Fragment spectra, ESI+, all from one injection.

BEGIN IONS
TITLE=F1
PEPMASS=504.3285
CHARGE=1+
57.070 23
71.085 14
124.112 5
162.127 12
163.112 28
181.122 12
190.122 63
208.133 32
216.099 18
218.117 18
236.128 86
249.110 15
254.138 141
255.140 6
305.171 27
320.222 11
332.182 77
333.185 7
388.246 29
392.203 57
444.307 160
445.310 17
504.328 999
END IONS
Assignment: Tentative composition C27H47NNaO6+. (p = 0.61). It comes off at 500 s.
Fragment ions: 504.328 precursor; 444.307 C25H43NNaO4+ loss of C2H4O2; 392.203 C19H31NNaO6+; 388.246 C21H35NNaO4+; 332.182 C17H27NNaO4+; 320.222 C19H30NO3+; 305.171 C16H26NaO4+; 254.138 C13H20NO4+; 249.110 C12H18NaO4+; 236.128 C13H18NO3+; 218.117 C13H16NO2+; 216.099 C11H15NNaO2+; 208.133 C12H18NO2+; 190.122 C12H16NO+; 181.122 C11H17O2+; 163.112 C11H15O+; 162.127 C11H16N+; 71.085 C5H11+; 57.070 C4H9+

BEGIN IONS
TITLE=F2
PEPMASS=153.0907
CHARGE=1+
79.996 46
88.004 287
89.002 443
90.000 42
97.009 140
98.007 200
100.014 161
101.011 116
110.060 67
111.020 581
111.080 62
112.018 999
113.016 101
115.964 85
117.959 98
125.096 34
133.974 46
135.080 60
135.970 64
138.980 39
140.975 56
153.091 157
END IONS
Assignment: Ion formula C9H13O2+; adduct and structure open. This scan alone may not settle the call. Much of the strong signal is not assigned to this ion. It comes off at 501 s.

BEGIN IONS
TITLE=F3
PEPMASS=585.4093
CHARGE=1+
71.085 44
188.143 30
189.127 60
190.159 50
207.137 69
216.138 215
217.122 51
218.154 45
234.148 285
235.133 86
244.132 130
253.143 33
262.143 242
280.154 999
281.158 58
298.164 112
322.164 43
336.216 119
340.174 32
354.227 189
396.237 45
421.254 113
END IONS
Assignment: Tentative formulas, best first: C31H57N2O8+ (97% of fragment height). Assuming C31H57N2O8+: fragment formulas: 421.254 C19H37N2O8+, 396.237 C21H34NO6+, 354.227 C19H32NO5+, 336.216 C19H30NO4+, 298.164 C15H24NO5+, 280.154 C15H22NO4+, 262.143 C15H20NO3+, 244.132 C15H18NO2+, 235.133 C14H19O3+, 234.148 C14H20NO2+, 218.154 C14H20NO+, 217.122 C14H17O2+, 216.138 C14H18NO+, 207.137 C13H19O2+, 190.159 C13H20N+, 189.127 C13H17O+, 71.085 C5H11+. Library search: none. It comes off at 501 s.

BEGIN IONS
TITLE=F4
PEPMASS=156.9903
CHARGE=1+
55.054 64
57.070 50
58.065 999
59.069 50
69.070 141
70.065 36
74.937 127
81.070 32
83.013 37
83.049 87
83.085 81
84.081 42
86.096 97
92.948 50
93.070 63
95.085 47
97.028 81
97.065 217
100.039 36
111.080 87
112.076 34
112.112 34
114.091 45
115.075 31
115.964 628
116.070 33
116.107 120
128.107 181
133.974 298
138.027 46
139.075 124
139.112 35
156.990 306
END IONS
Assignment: No confident formula. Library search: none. It comes off at 502 s.

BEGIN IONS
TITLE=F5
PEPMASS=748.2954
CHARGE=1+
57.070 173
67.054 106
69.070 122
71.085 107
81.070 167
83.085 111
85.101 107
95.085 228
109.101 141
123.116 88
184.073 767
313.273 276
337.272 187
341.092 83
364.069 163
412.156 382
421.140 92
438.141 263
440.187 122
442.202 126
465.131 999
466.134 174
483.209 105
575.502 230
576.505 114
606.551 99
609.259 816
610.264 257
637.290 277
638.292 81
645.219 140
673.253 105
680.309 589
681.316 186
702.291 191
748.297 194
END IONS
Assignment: Neutral losses: CH2O2 to 702.291. By mass alone: 123.116 C9H15+, 109.101 C8H13+, 95.085 C7H11+, 85.101 C6H13+, 83.085 C6H11+, 81.070 C6H9+, 71.085 C5H11+, 69.070 C5H9+, 67.054 C5H7+, 57.070 C4H9+. No confident formula. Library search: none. It comes off at 504 s.

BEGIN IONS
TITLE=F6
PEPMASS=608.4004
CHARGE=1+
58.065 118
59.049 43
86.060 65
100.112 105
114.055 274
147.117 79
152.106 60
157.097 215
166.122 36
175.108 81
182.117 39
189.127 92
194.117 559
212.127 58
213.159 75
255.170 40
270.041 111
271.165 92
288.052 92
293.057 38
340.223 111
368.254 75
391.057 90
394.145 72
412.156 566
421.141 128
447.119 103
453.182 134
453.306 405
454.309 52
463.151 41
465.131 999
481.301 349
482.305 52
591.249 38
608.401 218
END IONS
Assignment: Likely formula C31H53N5O7 ([M+H]+, ion C31H54N5O7+). Class: Peptidomimetics. (p = 0.99). It comes off at 505 s.
Fragment ions: 608.401 precursor; 481.301 C24H41N4O6+; 453.306 C23H41N4O5+; 368.254 C19H34N3O4+; 340.223 C17H30N3O4+; 271.165 C13H23N2O4+; 213.159 C11H21N2O2+; 212.127 C11H18NO3+; 194.117 C11H16NO2+; 189.127 C13H17O+; 175.108 C7H15N2O3+; 157.097 C7H13N2O2+; 152.106 C9H14NO+; 147.117 C11H15+; 114.055 C5H8NO2+; 100.112 C6H14N+; 86.060 C4H8NO+; 59.049 C3H7O+; 58.065 C3H8N+
Candidates for C31H53N5O7 [M+H]+, with the chance of each: 0.10 CCC(C)C1NC(=O)C2CCCN2C(=O)C(C(C)CC)OC(=O)CCNC(=O)C(C)N(C)C(=O)C(C(C)CC)N(C)C1=O; 0.05 CCC(C)C1N=C(O)C2CCCN2C(=O)C(CC(C)C)OC(=O)CCN=C(O)C(C)N(C)C(=O)C(C(C)CC)N(C)C1=O; 0.85 not listed

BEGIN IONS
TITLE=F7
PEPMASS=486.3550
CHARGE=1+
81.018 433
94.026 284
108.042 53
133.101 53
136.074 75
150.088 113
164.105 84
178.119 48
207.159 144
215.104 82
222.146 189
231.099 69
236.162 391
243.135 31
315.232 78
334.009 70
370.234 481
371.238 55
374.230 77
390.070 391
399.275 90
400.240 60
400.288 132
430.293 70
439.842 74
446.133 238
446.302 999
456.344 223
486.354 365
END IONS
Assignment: Neutral losses: CH2O to 456.344. By mass alone: 133.101 C10H13+. No confident formula. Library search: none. It comes off at 511 s.

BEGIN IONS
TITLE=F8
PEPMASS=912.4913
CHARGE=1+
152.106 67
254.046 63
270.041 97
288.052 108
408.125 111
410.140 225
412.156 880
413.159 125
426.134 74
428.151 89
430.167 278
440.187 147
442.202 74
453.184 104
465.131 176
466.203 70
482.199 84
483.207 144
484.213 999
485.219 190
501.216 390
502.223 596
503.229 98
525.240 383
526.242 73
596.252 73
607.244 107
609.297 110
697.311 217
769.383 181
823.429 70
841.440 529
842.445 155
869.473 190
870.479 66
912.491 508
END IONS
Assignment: By mass alone: 152.106 C9H14NO+. No confident formula. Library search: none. It comes off at 512 s.

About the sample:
Mass spectrometer: Q Exactive
Extract: ethyl acetate
Run type: standard
Material: altertoxin II
Method: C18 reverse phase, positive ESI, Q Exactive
Title: Chemical and Genetic Fungal Diversity
Repository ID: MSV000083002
